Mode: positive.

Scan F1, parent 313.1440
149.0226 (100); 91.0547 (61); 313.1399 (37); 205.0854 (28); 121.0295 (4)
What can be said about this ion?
[M+H]+ of C19H20O4; probably Benzyl butyl phthalate, CCCCOC(=O)c1ccccc1C(=O)OCc1ccccc1 or a near isomer. Likely class: Benzene and substituted derivatives. Elutes at 301 s.
Candidates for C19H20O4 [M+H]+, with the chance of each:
  45% Benzyl butyl phthalate, CCCCOC(=O)c1ccccc1C(=O)OCc1ccccc1
  55% other
Peak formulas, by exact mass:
  313.1399 C19H21O4+ precursor
  205.0854 C12H13O3+
  149.0226 C8H5O3+
  91.0547 C7H7+

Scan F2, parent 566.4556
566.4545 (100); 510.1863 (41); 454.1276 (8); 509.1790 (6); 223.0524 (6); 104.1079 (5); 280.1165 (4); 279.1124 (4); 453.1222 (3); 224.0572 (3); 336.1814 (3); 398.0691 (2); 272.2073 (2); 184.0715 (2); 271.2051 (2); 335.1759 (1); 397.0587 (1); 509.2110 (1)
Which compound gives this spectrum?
Best ion formula, uncertain: C30H65NO6P+. Elutes at 283 s.

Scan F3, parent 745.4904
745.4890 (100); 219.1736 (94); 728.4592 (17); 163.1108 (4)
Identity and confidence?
[M+NH4]+ of C44H61N3O6; best candidate, uncertain: CC(C)(C)c1cc(Cn2c(=O)n(Cc3cc(C(C)(C)C)c(O)c(C(C)(C)C)c3)c(=O)n(Cc3cc(C(C)(C)C)c(O)c(C(C)(C)C)c3)c2=O)ccc1O. Likely class: Benzene and substituted derivatives. Elutes at 254 s.
Candidates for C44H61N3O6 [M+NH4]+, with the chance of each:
  67% CC(C)(C)c1cc(Cn2c(=O)n(Cc3cc(C(C)(C)C)c(O)c(C(C)(C)C)c3)c(=O)n(Cc3cc(C(C)(C)C)c(O)c(C(C)(C)C)c3)c2=O)ccc1O
  33% other
Peak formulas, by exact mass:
  745.4890 C44H65N4O6+ precursor
  219.1736 C15H23O+

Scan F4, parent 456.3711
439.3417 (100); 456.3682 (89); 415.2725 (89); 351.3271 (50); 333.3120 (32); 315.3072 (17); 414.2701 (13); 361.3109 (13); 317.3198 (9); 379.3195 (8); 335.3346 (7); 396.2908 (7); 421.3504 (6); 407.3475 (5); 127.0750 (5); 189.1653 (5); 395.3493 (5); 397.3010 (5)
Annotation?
Best ion formula, uncertain: C26H50NO5+. A better scan would help confirm this. Elutes at 241 s.
Candidates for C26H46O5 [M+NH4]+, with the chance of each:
  29% CCCCCCCCCCCCCCCCCC=C1CC(CO)(COC(C)=O)OC1=O
  71% other
Peak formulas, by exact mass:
  456.3682 C26H50NO5+ precursor
  439.3417 C26H47O5+
  379.3195 C24H43O3+
  361.3109 C24H41O2+
  351.3271 C23H43O2+
  317.3198 C23H41+
  127.0750 C7H11O2+

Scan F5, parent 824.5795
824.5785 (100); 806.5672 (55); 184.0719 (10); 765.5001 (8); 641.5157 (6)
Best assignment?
Best ion formula, uncertain: C46H83NO9P+. Elutes at 305 s.
Peak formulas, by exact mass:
  824.5785 C46H83NO9P+ precursor
  806.5672 C46H81NO8P+

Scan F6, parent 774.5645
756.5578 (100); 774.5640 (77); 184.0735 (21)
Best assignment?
Tentatively the lipid PC 34:2;O (C42H80NO9P, [M+H]+). A better scan would help confirm this. Elutes at 249 s.
Peak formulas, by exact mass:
  774.5640 C42H81NO9P+ precursor
  756.5578 C42H79NO8P+
  184.0735 C5H15NO4P+

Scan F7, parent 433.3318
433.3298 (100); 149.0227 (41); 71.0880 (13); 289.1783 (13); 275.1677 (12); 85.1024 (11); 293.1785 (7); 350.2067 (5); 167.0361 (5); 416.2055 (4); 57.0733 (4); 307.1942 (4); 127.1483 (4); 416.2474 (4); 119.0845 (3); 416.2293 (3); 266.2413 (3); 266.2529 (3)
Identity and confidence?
Ion formula C27H45O4+; adduct and structure open. A better scan would help confirm this. Elutes at 298 s.

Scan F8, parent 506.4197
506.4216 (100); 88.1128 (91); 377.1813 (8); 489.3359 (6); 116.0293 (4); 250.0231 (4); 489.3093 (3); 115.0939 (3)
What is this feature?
Low-mass fragments fit 88.1128 C5H14N+. Formula candidates: C31H56NO4+ (45% of fragment height). The first would be C31H55NO4 as [M+H]+. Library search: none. Elutes at 302 s.

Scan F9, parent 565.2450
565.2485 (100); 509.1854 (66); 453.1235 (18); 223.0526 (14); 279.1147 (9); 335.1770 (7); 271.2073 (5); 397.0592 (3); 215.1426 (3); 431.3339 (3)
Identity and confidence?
Best ion formula, uncertain: C29H43O7P2+. Elutes at 283 s.
Peak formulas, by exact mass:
  565.2485 C29H43O7P2+ precursor
  509.1854 C25H35O7P2+
  453.1235 C21H27O7P2+
  397.0592 C17H19O7P2+
  335.1770 C19H28O3P+
  279.1147 C15H20O3P+
  271.2073 C19H27O+
  223.0526 C11H12O3P+
  215.1426 C15H19O+

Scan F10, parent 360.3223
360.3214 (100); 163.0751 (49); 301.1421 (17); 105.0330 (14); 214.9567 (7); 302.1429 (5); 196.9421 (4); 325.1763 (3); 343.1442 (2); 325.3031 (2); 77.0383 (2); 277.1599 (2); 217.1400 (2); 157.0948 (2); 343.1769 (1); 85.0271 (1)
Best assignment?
Ion formula C22H43NNaO+; adduct and structure open. Another ion of the same compound would help confirm this. Elutes at 243 s.

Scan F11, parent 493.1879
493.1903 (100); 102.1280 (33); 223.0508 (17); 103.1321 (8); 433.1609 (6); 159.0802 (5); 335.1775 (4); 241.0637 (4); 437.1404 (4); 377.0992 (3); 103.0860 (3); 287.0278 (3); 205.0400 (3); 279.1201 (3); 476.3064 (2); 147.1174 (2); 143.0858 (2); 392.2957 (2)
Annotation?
Best ion formula, uncertain: C25H35O6P2+. A better scan would help confirm this. Elutes at 276 s.

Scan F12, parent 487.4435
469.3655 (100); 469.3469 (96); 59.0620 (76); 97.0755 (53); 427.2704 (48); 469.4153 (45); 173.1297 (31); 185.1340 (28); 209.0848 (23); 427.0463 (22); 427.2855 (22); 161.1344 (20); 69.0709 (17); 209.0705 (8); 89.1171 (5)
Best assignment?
Low-mass fragments fit 97.0755 C5H9N2+, 69.0709 C5H9+. No formula scored well. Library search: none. Elutes at 276 s.

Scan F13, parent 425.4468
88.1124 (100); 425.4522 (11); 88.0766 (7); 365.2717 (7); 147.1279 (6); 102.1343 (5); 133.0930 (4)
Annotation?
Low-mass fragments fit 88.1124 C5H14N+, 88.0766 C4H10NO+. Formula candidates: C27H57N2O+ (48% of fragment height). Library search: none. Elutes at 273 s.

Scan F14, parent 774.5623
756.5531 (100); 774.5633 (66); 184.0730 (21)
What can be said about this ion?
Probably PC 34:2;O, C42H80NO9P, as [M+H]+. Elutes at 267 s.
Peak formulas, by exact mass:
  774.5633 C42H81NO9P+ precursor
  756.5531 C42H79NO8P+
  184.0730 C5H15NO4P+

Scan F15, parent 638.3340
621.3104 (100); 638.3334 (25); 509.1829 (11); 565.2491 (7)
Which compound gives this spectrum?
Best ion formula, uncertain: C33H54NO7P2+. Elutes at 277 s.
Candidates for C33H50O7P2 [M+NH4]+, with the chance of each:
  39% CC(C)(C)c1ccc(OP2OCC3(CO2)COP(=O)(Oc2ccc(C(C)(C)C)cc2C(C)(C)C)OC3)c(C(C)(C)C)c1
  61% other
Peak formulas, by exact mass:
  638.3334 C33H54NO7P2+ precursor
  621.3104 C33H51O7P2+
  565.2491 C29H43O7P2+
  509.1829 C25H35O7P2+

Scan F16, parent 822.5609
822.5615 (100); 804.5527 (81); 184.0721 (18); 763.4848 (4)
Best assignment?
Probably PC 38:6;O, C46H80NO9P, as [M+H]+. Elutes at 277 s.
Peak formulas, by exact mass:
  822.5615 C46H81NO9P+ precursor
  804.5527 C46H79NO8P+
  184.0721 C9H12O4+•

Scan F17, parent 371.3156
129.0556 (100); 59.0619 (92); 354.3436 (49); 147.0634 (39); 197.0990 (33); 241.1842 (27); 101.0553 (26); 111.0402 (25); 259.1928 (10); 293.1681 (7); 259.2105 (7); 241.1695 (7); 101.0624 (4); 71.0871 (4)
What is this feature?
Ion formula C22H43O4+; adduct and structure open. A better scan would help confirm this. Elutes at 306 s.

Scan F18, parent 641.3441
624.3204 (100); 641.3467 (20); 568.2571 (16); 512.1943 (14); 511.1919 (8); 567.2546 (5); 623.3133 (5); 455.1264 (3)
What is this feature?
Mass differences fit NH3 to 624.3204. Formula candidates: C30H54N2NaO9S+ (82% of fragment height). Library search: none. Elutes at 283 s.

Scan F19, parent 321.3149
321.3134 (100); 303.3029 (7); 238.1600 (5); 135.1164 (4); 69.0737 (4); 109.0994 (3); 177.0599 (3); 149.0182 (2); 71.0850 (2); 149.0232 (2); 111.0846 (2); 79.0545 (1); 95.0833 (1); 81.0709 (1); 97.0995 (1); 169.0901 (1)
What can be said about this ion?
Best ion formula, uncertain: C22H41O+. Elutes at 273 s.

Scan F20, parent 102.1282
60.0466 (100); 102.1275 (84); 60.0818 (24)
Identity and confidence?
Best ion formula, uncertain: C6H16N+. Elutes at 300 s.

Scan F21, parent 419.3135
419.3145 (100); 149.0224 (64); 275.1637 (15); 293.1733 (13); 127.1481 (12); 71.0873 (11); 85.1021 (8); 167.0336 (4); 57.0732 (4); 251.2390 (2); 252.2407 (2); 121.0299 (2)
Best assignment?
[M+H]+ of C26H42O4; probably Diisononyl phthalate, CC(C)CCCCCCOC(=O)c1ccccc1C(=O)OCCCCCCC(C)C or a near isomer. Likely class: Benzene and substituted derivatives. Elutes at 266 s.
Candidates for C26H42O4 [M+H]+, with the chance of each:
  76% Diisononyl phthalate, CC(C)CCCCCCOC(=O)c1ccccc1C(=O)OCCCCCCC(C)C
  8% Bis(3,5,5-trimethylhexyl) phthalate, CC(CCOC(=O)c1ccccc1C(=O)OCCC(C)CC(C)(C)C)CC(C)(C)C
  16% other
Peak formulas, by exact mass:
  419.3145 C26H43O4+ precursor
  293.1733 C17H25O4+
  275.1637 C17H23O3+
  167.0336 C8H7O4+
  149.0224 C8H5O3+
  127.1481 C9H19+
  85.1021 C6H13+

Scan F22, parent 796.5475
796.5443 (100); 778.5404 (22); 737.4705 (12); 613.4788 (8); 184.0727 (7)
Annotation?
Tentatively the lipid PC 34:2;O (C42H80NO9P, [M+Na]+). Another ion of the same compound would help confirm this. Elutes at 267 s.
Peak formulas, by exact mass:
  796.5443 C42H80NNaO9P+ precursor
  778.5404 C42H78NNaO8P+
  737.4705 C39H71NaO9P+

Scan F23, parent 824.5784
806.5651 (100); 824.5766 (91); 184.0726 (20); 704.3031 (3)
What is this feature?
Best ion formula, uncertain: C46H83NO9P+. Elutes at 282 s.
Peak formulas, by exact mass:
  824.5766 C46H83NO9P+ precursor
  806.5651 C46H81NO8P+
  184.0726 C5H15NO4P+

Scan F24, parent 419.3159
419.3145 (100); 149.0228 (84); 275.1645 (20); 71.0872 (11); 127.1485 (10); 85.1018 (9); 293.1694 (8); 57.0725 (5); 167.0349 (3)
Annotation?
[M+H]+ of C26H42O4; probably Diisononyl phthalate, CC(C)CCCCCCOC(=O)c1ccccc1C(=O)OCCCCCCC(C)C or a near isomer. Likely class: Benzene and substituted derivatives. Elutes at 295 s.
Candidates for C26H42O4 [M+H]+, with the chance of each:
  76% Diisononyl phthalate, CC(C)CCCCCCOC(=O)c1ccccc1C(=O)OCCCCCCC(C)C
  8% Bis(3,5,5-trimethylhexyl) phthalate, CC(CCOC(=O)c1ccccc1C(=O)OCCC(C)CC(C)(C)C)CC(C)(C)C
  16% other
Peak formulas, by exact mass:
  419.3145 C26H43O4+ precursor
  275.1645 C17H23O3+
  149.0228 C8H5O3+
  127.1485 C9H19+
  85.1018 C6H13+

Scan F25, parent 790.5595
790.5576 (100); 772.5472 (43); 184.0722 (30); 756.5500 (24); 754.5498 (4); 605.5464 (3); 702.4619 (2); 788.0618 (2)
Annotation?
Best ion formula, uncertain: C42H81NO10P+. Elutes at 264 s.
Peak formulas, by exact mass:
  790.5576 C42H81NO10P+ precursor
  772.5472 C42H79NO9P+
  184.0722 C9H12O4+•

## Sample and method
Run type: pooled QC
Method: QTOF positive mode
Title: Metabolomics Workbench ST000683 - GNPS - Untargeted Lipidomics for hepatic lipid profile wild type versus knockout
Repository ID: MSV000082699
